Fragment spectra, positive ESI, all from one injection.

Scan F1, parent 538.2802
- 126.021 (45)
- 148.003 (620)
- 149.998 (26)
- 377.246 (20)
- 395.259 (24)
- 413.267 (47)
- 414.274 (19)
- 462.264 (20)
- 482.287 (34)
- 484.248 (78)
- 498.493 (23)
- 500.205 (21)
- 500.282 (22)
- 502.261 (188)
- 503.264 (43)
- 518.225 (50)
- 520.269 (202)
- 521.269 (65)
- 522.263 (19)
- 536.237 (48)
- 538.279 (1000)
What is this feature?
C26H45NNaO7S+; most likely C26H45NO7S as [M+Na]+. No structure assigned. Class: Steroids and steroid derivatives. RT = 324 s.
Chance of each structure for C26H45NO7S [M+Na]+: taurohyocholic acid, CC(CCC(=O)NCCS(=O)(=O)O)C1CCC2C3C(O)C(O)C4CC(O)CCC4(C)C3CCC12C (30%); CC(CCC(=O)NCCS(=O)(=O)O)C1CCC2C3C(O)CC4CC(O)CCC4(C)C3C(O)CC12C (4%); CC(CCC(=O)NCCS(=O)(=O)O)C1CCC2C3CC(O)C4CC(O)CCC4(C)C3CC(O)C12C (4%); other (62%)
Assigned peaks: 126.021: C2H8NO3S+; 149.998: C5H5NNaOS+; 520.269: C26H43NNaO6S+ (H2O lost); 538.279: C26H45NNaO7S+ precursor

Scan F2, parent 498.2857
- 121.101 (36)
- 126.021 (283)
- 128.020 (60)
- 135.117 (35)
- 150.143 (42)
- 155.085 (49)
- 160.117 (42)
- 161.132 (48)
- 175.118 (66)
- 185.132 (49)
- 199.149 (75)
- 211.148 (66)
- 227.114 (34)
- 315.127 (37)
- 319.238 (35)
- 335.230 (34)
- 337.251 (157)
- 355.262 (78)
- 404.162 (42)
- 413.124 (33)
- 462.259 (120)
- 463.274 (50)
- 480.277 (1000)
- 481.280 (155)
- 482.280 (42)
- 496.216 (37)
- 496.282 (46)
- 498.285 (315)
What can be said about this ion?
Best ion formula, uncertain: C26H44NO6S+. Class: Steroids and steroid derivatives. Possibly formed in the source. RT = 326 s.
Assigned peaks: 126.021: C2H8NO3S+; 155.085: C12H11+; 161.132: C12H17+; 185.132: C14H17+; 199.149: C12H23S+; 211.148: C16H19+; 337.251: C24H33O+; 480.277: C26H42NO5S+ (H2O lost)

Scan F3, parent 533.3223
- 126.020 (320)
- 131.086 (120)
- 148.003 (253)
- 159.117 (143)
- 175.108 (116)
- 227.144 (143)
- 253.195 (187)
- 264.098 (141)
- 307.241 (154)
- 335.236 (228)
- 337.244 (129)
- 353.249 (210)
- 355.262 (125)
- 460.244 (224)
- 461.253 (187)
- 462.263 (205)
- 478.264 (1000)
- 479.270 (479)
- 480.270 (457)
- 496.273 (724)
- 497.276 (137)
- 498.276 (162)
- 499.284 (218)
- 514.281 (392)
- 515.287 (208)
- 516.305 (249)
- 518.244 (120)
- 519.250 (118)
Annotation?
The ion is C26H49N2O7S+. Class: Steroids and steroid derivatives. A better scan would help confirm this. RT = 328 s.
Assigned peaks: 175.108: C7H15N2O3+; 227.144: C13H23OS+; 253.195: C19H25+; 461.253: C23H41O7S+ (C3H8N2 lost); 462.263: C26H40NO4S+ (H9NO3 lost); 499.284: C25H43N2O6S+ (CH6O lost)

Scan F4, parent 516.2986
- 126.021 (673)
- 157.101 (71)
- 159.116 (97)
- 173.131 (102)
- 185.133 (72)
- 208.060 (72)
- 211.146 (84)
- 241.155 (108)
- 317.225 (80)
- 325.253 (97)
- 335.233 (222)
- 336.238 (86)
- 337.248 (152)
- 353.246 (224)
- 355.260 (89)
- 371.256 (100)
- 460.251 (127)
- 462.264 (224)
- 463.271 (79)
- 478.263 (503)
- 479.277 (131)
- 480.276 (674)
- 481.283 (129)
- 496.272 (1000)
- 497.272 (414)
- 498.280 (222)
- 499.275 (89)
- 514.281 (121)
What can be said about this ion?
The ion is C26H46NO7S+. RT = 328 s

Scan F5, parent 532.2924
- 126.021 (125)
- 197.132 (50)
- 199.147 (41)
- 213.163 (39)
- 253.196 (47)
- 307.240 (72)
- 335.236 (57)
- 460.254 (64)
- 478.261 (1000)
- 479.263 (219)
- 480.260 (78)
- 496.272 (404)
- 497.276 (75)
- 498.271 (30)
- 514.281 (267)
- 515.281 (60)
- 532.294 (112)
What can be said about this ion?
Tentatively CC(CC(O)C(=O)NCCS(=O)(=O)O)C1CCC2C3C(O)CC4CC(O)CCC4(C)C3CC(O)C12C or a related isomer (C26H45NO8S, [M+H]+). Class: Steroids and steroid derivatives. RT = 330 s.
Chance of each structure for C26H45NO8S [M+H]+: CC(CC(O)C(=O)NCCS(=O)(=O)O)C1CCC2C3C(O)CC4CC(O)CCC4(C)C3CC(O)C12C (31%); CC(CC(O)C(=O)NCCS(=O)(=O)O)C1CC(O)C2C3C(O)CC4CC(O)CCC4(C)C3CCC12C (3%); other (66%)
Assigned peaks: 126.021: C2H8NO3S+; 197.132: C15H17+; 199.147: C15H19+; 307.240: C23H31+; 478.261: C26H40NO5S+ (3 H2O lost); 480.260: C22H42NO8S+ (C4H4 lost); 496.272: C26H42NO6S+ (2 H2O lost); 514.281: C26H44NO7S+ (H2O lost); 532.294: C26H46NO8S+ precursor

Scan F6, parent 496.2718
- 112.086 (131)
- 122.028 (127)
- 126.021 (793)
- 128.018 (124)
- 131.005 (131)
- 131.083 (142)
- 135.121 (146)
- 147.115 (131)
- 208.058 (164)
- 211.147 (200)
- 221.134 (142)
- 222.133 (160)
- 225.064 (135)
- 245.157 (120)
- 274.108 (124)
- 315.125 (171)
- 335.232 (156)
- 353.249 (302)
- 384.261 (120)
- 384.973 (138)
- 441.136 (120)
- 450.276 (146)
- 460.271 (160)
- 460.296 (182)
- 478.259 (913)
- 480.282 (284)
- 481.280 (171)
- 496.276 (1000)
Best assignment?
Neutral losses: H2O to 478.259, HCl to 460.296. RT = 331 s

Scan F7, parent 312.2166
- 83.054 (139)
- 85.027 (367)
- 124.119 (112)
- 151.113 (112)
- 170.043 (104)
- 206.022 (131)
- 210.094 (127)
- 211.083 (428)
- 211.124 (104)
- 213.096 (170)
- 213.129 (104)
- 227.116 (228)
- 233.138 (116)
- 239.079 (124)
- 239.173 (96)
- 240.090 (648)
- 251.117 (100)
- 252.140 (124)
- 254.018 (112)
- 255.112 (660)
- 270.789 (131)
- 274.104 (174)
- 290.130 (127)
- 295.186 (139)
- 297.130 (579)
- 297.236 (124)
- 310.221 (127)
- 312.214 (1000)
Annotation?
Best ion formula, uncertain: C17H30NO4+. A better scan would help confirm this. Some main peaks are unassigned, so the spectrum may be mixed. RT = 334 s

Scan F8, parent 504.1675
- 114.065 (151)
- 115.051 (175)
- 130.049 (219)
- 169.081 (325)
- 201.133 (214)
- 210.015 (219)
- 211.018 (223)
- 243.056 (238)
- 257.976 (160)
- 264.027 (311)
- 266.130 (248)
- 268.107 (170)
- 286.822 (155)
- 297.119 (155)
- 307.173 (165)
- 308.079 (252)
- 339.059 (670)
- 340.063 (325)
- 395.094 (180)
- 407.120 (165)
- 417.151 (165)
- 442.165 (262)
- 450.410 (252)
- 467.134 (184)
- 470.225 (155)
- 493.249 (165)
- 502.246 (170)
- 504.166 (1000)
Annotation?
Small ions: 130.049 C5H8NO3+, 114.065 C4H8N3O+. RT = 336 s

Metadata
Organism or sample type: Mus musculus
Acquired on: maXis
Health: autism spectrum disorder model
Project: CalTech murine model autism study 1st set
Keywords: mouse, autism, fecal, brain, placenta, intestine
